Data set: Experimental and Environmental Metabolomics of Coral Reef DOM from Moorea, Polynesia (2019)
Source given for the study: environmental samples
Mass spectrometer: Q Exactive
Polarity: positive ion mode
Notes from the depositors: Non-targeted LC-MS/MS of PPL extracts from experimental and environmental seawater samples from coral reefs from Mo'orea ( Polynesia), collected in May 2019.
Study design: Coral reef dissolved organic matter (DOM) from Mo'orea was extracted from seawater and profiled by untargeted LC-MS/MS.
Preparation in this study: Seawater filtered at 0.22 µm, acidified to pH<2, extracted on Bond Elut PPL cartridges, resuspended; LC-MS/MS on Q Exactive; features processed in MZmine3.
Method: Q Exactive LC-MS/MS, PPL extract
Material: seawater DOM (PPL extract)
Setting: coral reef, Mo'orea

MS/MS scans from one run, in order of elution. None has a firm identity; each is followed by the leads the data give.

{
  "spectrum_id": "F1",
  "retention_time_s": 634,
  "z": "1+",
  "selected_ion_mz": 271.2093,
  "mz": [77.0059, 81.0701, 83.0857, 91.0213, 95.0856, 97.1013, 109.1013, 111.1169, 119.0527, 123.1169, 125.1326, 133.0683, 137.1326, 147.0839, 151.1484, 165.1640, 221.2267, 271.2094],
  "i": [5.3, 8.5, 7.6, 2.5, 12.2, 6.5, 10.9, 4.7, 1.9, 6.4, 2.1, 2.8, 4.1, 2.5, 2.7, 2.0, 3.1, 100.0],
  "assignment": ["C2H5OS+", "C6H9+", "C6H11+", "C3H7OS+", "C7H11+", "C7H13+", "C8H13+", "C8H15+", "C5H11OS+", "C9H15+", "C9H17+", "C6H13OS+", "C10H17+", "C7H15OS+", "C11H19+", "C12H21+", "C16H29+ (loss of H2OS)", "C16H31OS+ (precursor)"]
}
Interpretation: Ion C16H31OS+, likely [M+H]+ of C16H30OS; structure open. Estimated probability 0.88.

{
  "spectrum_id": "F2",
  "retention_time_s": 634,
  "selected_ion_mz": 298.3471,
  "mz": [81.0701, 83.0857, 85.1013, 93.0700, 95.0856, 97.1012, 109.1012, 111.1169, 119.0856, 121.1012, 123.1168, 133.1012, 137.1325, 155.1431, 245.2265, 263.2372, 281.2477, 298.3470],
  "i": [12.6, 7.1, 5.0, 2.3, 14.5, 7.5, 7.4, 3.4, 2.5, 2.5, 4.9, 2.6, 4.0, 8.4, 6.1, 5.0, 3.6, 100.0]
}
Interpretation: Ion formula probably C20H44N+.

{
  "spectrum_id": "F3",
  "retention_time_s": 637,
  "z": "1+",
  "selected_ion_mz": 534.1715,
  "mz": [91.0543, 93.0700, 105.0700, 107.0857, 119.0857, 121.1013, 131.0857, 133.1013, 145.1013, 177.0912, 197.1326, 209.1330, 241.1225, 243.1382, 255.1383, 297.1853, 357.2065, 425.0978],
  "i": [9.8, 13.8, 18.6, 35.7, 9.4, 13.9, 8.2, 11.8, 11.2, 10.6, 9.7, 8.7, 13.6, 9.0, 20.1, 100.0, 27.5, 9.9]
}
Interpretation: Tentative formulas, best first: C20H34NNaO12P+ (100% of fragment height); C26H33NO7PS+ (100% of fragment height). Small ions: 145.1013 C11H13+, 133.1013 C10H13+, 131.0857 C10H11+, 121.1013 C9H13+, 119.0857 C9H11+, 107.0857 C8H11+, 105.0700 C8H9+, 93.0700 C7H9+, 91.0543 C7H7+.

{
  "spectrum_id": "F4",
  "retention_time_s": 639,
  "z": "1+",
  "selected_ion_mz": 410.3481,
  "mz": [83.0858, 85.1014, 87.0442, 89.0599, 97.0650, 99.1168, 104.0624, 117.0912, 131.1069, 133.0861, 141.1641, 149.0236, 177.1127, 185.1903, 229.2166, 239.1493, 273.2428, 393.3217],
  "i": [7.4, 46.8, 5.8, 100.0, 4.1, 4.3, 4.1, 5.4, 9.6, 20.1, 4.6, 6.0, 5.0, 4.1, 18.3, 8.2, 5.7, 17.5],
  "assignment": ["C6H11+", "C6H13+", "C4H7O2+", "", "C6H9O+", "C7H15+", "", "C6H13O2+", "C7H15O2+", "", "C10H21+", "", "", "C12H25O+", "", "C10H23O6+", "", "C21H45O6+ (loss of NH3)"]
}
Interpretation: Tentatively 2-[2-[2-[2-(2-undecoxyethoxy)ethoxy]ethoxy]ethoxy]ethanol, CCCCCCCCCCCOCCOCCOCCOCCOCCO or a related isomer (C21H44O6, [M+NH4]+). Class: Organooxygen compounds. Estimated probability 0.51.

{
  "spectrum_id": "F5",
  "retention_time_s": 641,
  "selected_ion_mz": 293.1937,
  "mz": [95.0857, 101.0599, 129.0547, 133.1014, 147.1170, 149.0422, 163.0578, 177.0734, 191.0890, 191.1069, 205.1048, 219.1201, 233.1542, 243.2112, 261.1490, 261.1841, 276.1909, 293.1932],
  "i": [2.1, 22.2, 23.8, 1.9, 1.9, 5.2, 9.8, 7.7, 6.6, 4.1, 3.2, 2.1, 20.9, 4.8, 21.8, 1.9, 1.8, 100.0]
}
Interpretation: Ion formula C18H29OS+; adduct and structure open. A better scan would help confirm this.

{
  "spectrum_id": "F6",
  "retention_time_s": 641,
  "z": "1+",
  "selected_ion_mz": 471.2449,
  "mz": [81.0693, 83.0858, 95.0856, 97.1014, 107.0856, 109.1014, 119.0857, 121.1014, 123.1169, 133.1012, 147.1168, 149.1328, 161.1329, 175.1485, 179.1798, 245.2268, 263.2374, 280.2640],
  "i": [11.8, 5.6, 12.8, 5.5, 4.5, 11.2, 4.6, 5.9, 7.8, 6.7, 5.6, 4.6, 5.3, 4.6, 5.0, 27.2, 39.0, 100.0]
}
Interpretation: Tentative formulas, best first: C21H35N4O8+ (95% of fragment height). Small ions: 161.1329 C12H17+, 147.1168 C11H15+, 133.1012 C10H13+, 123.1169 C9H15+, 121.1014 C9H13+, 109.1014 C8H13+, 97.1014 C7H13+, 95.0856 C7H11+, 83.0858 C6H11+.

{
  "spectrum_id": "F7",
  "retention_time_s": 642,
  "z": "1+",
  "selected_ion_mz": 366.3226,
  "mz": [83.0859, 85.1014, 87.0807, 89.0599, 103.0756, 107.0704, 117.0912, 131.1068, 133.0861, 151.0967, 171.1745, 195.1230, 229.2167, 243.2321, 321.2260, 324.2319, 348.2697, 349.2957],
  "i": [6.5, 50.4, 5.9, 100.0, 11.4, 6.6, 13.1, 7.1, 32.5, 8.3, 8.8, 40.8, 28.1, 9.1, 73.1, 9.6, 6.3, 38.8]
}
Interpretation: Losses from the precursor: NH3 to 349.2957. Small ions: 151.0967 C6H15O4+, 133.0861 C6H13O3+, 131.1068 C7H15O2+, 117.0912 C6H13O2+, 107.0704 C4H11O3+, 103.0756 C5H11O2+, 89.0599 C4H9O2+, 87.0807 C5H11O+, 85.1014 C6H13+, 83.0859 C6H11+.

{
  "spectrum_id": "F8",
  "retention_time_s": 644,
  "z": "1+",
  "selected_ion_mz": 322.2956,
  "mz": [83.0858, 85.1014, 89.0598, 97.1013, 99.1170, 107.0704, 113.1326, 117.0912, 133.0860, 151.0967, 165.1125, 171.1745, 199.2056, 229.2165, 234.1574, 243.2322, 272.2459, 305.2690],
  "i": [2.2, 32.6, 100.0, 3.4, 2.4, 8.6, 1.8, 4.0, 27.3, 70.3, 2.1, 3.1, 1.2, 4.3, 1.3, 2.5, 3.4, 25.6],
  "assignment": ["", "C6H13+", "", "", "", "C4H11O3+", "", "C6H13O2+", "", "C6H15O4+", "", "", "", "C14H29O2+ (loss of C3H11NO2)", "", "", "", "C17H37O4+ (loss of NH3)"]
}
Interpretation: Tentatively 2-[2-(2-undecoxyethoxy)ethoxy]ethanol, CCCCCCCCCCCOCCOCCOCCO or a related isomer (C17H36O4, [M+NH4]+). Class: Organooxygen compounds. Estimated probability 0.69.
Structure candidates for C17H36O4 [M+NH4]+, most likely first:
- 2-[2-(2-undecoxyethoxy)ethoxy]ethanol, CCCCCCCCCCCOCCOCCOCCO (69%)
- 2-[2-[2-(9-methyldecoxy)ethoxy]ethoxy]ethanol, CC(C)CCCCCCCCOCCOCCOCCO (7%)
- other (24%)
